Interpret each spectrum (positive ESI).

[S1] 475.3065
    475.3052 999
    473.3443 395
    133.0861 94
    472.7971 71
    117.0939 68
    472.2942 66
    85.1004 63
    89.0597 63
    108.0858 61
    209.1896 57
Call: Fragments with one fitting formula: 133.0861 C6H13O3+, 89.0597 C4H9O2+, 85.1004 C6H13+. Possible markers: 133.0861 (polyethylene glycol unit), 89.0597 (polyethylene glycol unit). Retention 6.5 min.

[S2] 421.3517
    141.1635 999 (C10H21+)
    85.1011 711 (C6H13+)
    117.0910 466 (C6H13O2+)
    199.2047 456 (C13H27O+)
    99.1165 339 (C7H15+)
    257.2513 235
    89.0574 205
    165.1103 192
    147.1049 187
    97.1019 160 (C7H13+)
Call: C23H49O6+; most likely C23H48O6 as [M+H]+. No structure assigned. A better scan would help confirm this. (p = 0.71). Retention 6.8 min.

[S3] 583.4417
    583.4427 999 (C30H63O10+ precursor)
    133.0852 779 (C6H13O3+)
    89.0598 715 (C4H9O2+)
    177.1114 582 (C8H17O4+)
    257.2459 351 (C16H33O2+)
    415.2542 292 (C18H39O10+)
    301.2741 280 (C18H37O3+)
    221.1385 191 (C10H21O5+)
    213.2207 174 (C14H29O+)
    85.1012 135 (C6H13+)
Call: Tentatively Polidocanol, CCCCCCCCCCCCOCCOCCOCCOCCOCCOCCOCCOCCOCCO or a related isomer (C30H62O10, [M+H]+). Likely class: Organooxygen compounds. (p = 0.58). Retention 6.4 min.
Structure candidates for C30H62O10 [M+H]+, most likely first: 58% Polidocanol, CCCCCCCCCCCCOCCOCCOCCOCCOCCOCCOCCOCCOCCO; 42% none of these

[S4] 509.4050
    141.1631 999 (C10H21+)
    85.1012 493 (C6H13+)
    133.0863 430
    117.0894 383
    199.2060 279 (C13H27O+)
    177.1114 261
    89.0600 258
    142.1674 236
    257.2477 179 (C16H33O2+)
    507.3219 167
Call: C27H57O8+; most likely C27H56O8 as [M+H]+. No structure assigned. Likely class: Organooxygen compounds. (p = 0.90). Retention 6.7 min.
Structure candidates for C27H56O8 [M+H]+, most likely first: 19% CCCCCCCCCCOCC(C)OCC(C)OCC(C)OCCOCCOCCOCCO (in silico); 81% none of these

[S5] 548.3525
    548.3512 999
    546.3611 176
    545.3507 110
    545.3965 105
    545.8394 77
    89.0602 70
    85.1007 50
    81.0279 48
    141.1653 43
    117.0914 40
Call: Fragments with one fitting formula: 117.0914 C6H13O2+, 89.0602 C4H9O2+, 85.1007 C6H13+. Possible markers: 89.0602 (polyethylene glycol unit). Retention 6.8 min.

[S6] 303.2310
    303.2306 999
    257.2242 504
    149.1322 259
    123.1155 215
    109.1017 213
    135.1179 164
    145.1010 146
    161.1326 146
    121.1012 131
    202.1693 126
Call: Ion formula C20H31O2+; adduct and structure open. Retention 6.8 min.

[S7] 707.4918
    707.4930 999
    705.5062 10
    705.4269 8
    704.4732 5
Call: Ion formula probably C35H72NaO12+. This ion alone may not settle the call. Retention 6.6 min.

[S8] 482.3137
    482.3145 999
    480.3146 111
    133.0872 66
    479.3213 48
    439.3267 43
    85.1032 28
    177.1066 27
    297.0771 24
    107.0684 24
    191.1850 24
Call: Unassigned. Retention 6.8 min.

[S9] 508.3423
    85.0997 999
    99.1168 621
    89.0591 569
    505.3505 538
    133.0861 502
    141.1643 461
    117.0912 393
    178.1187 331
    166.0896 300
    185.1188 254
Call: Fragments with one fitting formula: 141.1643 C10H21+, 133.0861 C6H13O3+, 117.0912 C6H13O2+, 99.1168 C7H15+, 89.0591 C4H9O2+. Possible markers: 133.0861 (polyethylene glycol unit), 89.0591 (polyethylene glycol unit). Retention 6.5 min.

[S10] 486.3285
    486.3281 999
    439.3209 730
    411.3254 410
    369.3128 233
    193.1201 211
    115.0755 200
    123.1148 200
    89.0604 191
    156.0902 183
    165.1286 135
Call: Ion formula probably C30H45O5+. The selected precursor is its M+1 isotope peak. Retention 6.5 min.

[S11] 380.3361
    363.3115 999 (C20H43O5+ loss of NH3)
    89.0607 262
    195.1222 188 (C8H19O5+)
    319.2793 183
    364.3123 154
    133.0856 138
    177.1116 111
    151.0954 66 (C6H15O4+)
    257.2556 57
    209.0965 43
Call: Tentatively 3,6,9,12-Tetraoxatetracosan-1-ol, CCCCCCCCCCCCOCCOCCOCCOCCO or a related isomer (C20H42O5, [M+NH4]+). Likely class: Organooxygen compounds. A better scan would help confirm this. (p = 0.57). Retention 6.5 min.
Structure candidates for C20H42O5 [M+NH4]+, most likely first: 57% 3,6,9,12-Tetraoxatetracosan-1-ol, CCCCCCCCCCCCOCCOCCOCCOCCO; 6% 2-[2-[2-[2-(10-methylundecoxy)ethoxy]ethoxy]ethoxy]ethanol, CC(C)CCCCCCCCCOCCOCCOCCOCCO; 3% 2-[2-[2-[2-(3-methylundecoxy)ethoxy]ethoxy]ethoxy]ethanol, CCCCCCCCC(C)CCOCCOCCOCCOCCO; 3% 2-[2-[2-[2-(9-methylundecoxy)ethoxy]ethoxy]ethoxy]ethanol, CCC(C)CCCCCCCCOCCOCCOCCOCCO; 31% none of these

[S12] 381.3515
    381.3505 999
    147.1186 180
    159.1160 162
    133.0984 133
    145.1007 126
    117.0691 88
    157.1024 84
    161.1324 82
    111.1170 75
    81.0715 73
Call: Ion formula probably C28H45+. Retention 6.7 min.

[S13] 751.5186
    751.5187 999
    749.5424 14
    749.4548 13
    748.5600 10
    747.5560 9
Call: Ion formula probably C37H76NaO13+. This ion alone may not settle the call. Retention 6.6 min.

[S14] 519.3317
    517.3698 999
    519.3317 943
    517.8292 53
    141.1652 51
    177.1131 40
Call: Ion formula probably C30H47O7+. This spectrum alone may not be enough to confirm it. Retention 6.5 min.

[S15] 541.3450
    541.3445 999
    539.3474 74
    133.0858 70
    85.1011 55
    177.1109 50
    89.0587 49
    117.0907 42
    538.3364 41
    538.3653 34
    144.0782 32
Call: Fragments with one fitting formula: 133.0858 C6H13O3+, 117.0907 C6H13O2+, 85.1011 C6H13+. Possible markers: 133.0858 (polyethylene glycol unit). Retention 6.5 min.

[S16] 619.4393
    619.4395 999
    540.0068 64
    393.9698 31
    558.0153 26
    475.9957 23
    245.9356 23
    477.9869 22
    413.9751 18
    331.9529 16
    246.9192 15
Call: Ion formula C31H64NaO10+; adduct and structure open. This ion alone may not settle the call. Retention 6.6 min.

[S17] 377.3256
    141.1628 999 (C10H21+)
    85.1023 715
    117.0920 401
    103.0743 366 (C5H11O2+)
    99.1160 225 (C7H15+)
    199.2050 206 (C13H27O+)
    161.1154 183
    237.1634 183
    195.1219 170 (C8H19O5+)
    111.1161 134 (C8H15+)
Call: C21H45O5+; most likely C21H44O5 as [M+H]+. No structure assigned. Likely class: Organooxygen compounds. A better scan would help confirm this. (p = 0.87). Retention 6.7 min.

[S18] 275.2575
    107.0692 999 (C4H11O3+)
    89.0576 628
    85.1003 147 (C6H13+)
    108.0735 119
    275.2595 78 (C16H35O3+ precursor)
    237.2857 66
    96.0555 60
    113.1289 59
    259.0891 55
    251.1600 51
Call: C16H35O3+; most likely C16H34O3 as [M+H]+. No structure assigned. A better scan would help confirm this. (p = 0.75). Retention 6.5 min.
Structure candidates for C16H34O3 [M+H]+, most likely first: 31% 2-(2-dodecoxyethoxy)ethanol, CCCCCCCCCCCCOCCOCCO; 69% none of these

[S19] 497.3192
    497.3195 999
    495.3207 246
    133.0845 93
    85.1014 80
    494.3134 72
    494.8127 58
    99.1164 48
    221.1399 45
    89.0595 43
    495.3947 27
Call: Fragments with one fitting formula: 99.1164 C7H15+, 89.0595 C4H9O2+, 85.1014 C6H13+. Possible markers: 89.0595 (polyethylene glycol unit). Retention 6.5 min.

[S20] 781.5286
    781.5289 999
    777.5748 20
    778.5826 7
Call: Ion formula probably C38H78NaO14+. This ion alone may not settle the call. Retention 6.4 min.

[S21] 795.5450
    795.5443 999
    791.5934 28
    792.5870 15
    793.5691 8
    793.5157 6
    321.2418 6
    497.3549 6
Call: Ion formula probably C39H80NaO14+. This ion alone may not settle the call. Retention 6.6 min.

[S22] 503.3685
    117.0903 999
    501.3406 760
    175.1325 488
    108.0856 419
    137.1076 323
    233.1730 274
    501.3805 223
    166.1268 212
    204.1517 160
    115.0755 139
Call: Fragments with one fitting formula: 137.1076 C8H13N2+, 115.0755 C6H11O2+. Retention 6.6 min.

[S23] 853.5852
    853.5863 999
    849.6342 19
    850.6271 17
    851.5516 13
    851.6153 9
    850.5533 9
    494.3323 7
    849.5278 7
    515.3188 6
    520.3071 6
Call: Ion formula probably C42H86NaO15+. This ion alone may not settle the call. Retention 6.9 min.

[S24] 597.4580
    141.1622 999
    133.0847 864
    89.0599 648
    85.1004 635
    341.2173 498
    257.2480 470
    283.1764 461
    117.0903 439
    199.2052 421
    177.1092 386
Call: Ion formula C31H65O10+; adduct and structure open. A better scan would help confirm this. Retention 6.7 min.

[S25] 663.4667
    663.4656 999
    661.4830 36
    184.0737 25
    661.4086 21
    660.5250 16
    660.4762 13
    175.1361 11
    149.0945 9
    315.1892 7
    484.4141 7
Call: No annotation. Retention 6.6 min.

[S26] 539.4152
    539.4156 999 (C28H59O9+ precursor)
    133.0853 976 (C6H13O3+)
    89.0598 898 (C4H9O2+)
    177.1112 500 (C8H17O4+)
    257.2479 331 (C16H33O2+)
    371.2271 317 (C16H35O9+)
    301.2714 219
    221.1369 205 (C10H21O5+)
    213.2211 175 (C14H29O+)
    85.1012 163 (C6H13+)
Call: Tentatively Octaethylene glycol monododecyl ether, CCCCCCCCCCCCOCCOCCOCCOCCOCCOCCOCCOCCO or a related isomer (C28H58O9, [M+H]+). Likely class: Organooxygen compounds. (p = 0.51). Retention 6.4 min.
Structure candidates for C28H58O9 [M+H]+, most likely first: 51% Octaethylene glycol monododecyl ether, CCCCCCCCCCCCOCCOCCOCCOCCOCCOCCOCCOCCO; 49% none of these

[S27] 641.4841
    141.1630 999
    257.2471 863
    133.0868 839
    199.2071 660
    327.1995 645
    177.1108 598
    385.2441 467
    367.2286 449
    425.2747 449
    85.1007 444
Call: Ion formula probably C33H69O11+. A better scan would help confirm this. Retention 6.6 min.

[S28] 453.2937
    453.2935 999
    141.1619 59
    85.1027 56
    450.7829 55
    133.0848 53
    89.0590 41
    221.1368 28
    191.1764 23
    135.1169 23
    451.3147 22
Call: Fragments with one fitting formula: 135.1169 C10H15+, 89.0590 C4H9O2+. Possible markers: 89.0590 (polyethylene glycol unit). Retention 6.6 min.

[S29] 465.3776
    141.1640 999 (C10H21+)
    117.0912 912 (C6H13O2+)
    85.1008 527 (C6H13+)
    199.2043 516
    191.1270 327 (C9H19O4+)
    257.2440 324
    151.0968 220 (C6H15O4+)
    463.3003 217
    133.0855 210
    249.1672 206
Call: C25H53O7+; most likely C25H52O7 as [M+H]+. No structure assigned. Likely class: Organooxygen compounds. (p = 0.89). Retention 6.7 min.
Structure candidates for C25H52O7 [M+H]+, most likely first: 14% CCCCCCCCCCOCC(C)OCC(C)OCC(C)OCCOCCOCCO (in silico); 86% none of these

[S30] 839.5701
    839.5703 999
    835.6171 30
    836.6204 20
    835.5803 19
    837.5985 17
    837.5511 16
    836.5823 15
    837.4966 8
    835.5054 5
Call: Ion formula probably C41H84NaO15+. This ion alone may not settle the call. Retention 6.6 min.

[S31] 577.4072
    397.3460 999 (C28H45O+)
    398.3497 358
    575.4113 204
    399.3555 54
    137.1067 53
    415.3490 51
    416.3604 41
    175.1317 39
    233.1750 35
    395.3576 35
Call: Ion formula probably C34H57O7+. A better scan would help confirm this. (p = 0.81). Retention 6.8 min.
Structure candidates for C34H56O7 [M+H]+, most likely first: 10% CC1CCC2(CC3CC4C5CCC6CC(OC7OC(CO)C(O)C(O)C7O)CCC6(C)C5CCC4(C)C3C2C)OC1; 9% CC(C)C(C)CCC(C)C1CCC2C3CC=C4CC(OC5OC(CO)C(O)C(O)C5O)CCC4(C)C3C(=O)CC12C; 81% none of these

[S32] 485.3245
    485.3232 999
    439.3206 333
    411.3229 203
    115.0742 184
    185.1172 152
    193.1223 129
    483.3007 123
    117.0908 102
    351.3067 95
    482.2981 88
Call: Ion formula C30H45O5+; adduct and structure open. A better scan would help confirm this. Retention 6.6 min.

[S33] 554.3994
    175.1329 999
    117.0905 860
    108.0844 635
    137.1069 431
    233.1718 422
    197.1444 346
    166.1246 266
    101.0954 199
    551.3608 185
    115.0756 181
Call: Fragments with one fitting formula: 137.1069 C8H13N2+, 115.0756 C6H11O2+. Retention 6.8 min.

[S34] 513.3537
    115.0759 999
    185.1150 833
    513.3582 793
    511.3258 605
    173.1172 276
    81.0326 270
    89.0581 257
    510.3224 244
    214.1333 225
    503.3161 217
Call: Fragments with one fitting formula: 173.1172 C9H17O3+. Retention 6.8 min.
